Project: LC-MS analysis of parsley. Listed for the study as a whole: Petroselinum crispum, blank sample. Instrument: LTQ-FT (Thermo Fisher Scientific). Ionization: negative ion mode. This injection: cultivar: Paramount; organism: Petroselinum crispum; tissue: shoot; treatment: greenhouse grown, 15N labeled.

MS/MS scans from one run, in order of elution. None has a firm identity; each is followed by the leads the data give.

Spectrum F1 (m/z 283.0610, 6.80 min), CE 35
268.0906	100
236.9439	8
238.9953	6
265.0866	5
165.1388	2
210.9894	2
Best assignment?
Best ion formula, uncertain: C16H11O5-. Some main peaks are unassigned, so the spectrum may be mixed.

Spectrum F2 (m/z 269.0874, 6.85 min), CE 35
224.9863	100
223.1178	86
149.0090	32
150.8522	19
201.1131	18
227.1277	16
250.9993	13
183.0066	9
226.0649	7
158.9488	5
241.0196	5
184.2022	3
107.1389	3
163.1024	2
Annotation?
Best ion formula, uncertain: C9H17O9-. This ion alone may not settle the call. Some main peaks are unassigned, so the spectrum may be mixed. The spectrum may be mixed.

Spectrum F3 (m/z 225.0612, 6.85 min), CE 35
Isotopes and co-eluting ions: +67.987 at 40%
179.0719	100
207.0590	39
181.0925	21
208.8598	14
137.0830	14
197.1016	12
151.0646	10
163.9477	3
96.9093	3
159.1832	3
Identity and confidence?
Best ion formula, uncertain: C7H13O8-. This scan alone may not settle the call. Some main peaks are unassigned, so the spectrum may be mixed.

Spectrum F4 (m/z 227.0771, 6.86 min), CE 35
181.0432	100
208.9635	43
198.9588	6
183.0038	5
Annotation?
Best ion formula, uncertain: C7H15O8-. This scan alone may not settle the call. Some main peaks are unassigned, so the spectrum may be mixed. The spectrum may be mixed.

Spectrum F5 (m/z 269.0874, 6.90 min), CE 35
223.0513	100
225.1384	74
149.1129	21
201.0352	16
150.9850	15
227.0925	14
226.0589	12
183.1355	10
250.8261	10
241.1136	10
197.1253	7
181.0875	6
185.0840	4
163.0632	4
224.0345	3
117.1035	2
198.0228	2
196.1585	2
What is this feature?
Best ion formula, uncertain: C9H17O9-. This ion alone may not settle the call. Some main peaks are unassigned, so the spectrum may be mixed. The spectrum may be mixed.

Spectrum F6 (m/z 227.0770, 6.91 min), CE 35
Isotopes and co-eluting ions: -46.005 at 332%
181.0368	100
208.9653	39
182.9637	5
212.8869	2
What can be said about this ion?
Best ion formula, uncertain: C7H15O8-. This scan alone may not settle the call.

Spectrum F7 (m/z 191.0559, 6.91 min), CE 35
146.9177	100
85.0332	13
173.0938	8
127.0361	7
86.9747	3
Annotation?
C7H11O6-; most likely C7H12O6 as [M-H]-. No structure assigned. Some main peaks are unassigned, so the spectrum may be mixed.

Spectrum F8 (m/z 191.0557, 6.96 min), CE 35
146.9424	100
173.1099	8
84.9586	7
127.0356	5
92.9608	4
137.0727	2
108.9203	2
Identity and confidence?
Best ion formula, uncertain: C7H11O6-. This scan alone may not settle the call. Some main peaks are unassigned, so the spectrum may be mixed. The spectrum may be mixed.
